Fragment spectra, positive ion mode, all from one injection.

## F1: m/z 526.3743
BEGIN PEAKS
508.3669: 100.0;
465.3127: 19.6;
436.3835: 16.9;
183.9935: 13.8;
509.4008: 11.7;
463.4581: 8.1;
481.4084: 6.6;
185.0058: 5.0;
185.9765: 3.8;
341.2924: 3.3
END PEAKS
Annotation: Ion formula probably C26H55NO7P+. What was isolated is the M+2 isotope of that ion. Retention 22.1 min.

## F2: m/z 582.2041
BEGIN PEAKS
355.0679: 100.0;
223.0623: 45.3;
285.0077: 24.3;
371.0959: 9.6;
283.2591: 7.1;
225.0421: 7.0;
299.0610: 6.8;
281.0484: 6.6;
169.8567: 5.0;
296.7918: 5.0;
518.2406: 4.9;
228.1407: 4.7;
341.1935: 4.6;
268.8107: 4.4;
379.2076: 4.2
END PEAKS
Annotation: Reads as siloxane background ion. Confidence 0.95. Retention 22.1 min.

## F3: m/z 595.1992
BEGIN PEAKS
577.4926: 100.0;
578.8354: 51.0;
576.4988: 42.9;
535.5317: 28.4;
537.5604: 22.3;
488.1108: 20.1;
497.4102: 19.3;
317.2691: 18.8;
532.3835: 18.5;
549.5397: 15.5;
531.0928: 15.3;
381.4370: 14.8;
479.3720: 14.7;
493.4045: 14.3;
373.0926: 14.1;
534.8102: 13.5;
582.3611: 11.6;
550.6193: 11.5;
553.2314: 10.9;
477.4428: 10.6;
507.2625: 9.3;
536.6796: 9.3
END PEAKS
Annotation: Ion formula probably C28H35O14+. Much of the strong signal is not assigned to this ion. Retention 22.2 min.

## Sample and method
Species: Mus musculus
Instrument: LTQ Orbitrap Velos Pro
Study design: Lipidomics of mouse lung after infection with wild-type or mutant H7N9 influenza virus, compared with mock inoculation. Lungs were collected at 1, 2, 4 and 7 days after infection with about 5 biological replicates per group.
Preparation in this study: Lung homogenized in ammonium bicarbonate; MPLEx chloroform/methanol extraction, lipid (organic) phase analysed by LC-MS/MS on LTQ Orbitrap Velos Pro, positive mode.
Sample: time: 2 days; material: lung; method: lipidomics LC-MS/MS positive mode, LTQ Orbitrap Velos Pro
Dataset: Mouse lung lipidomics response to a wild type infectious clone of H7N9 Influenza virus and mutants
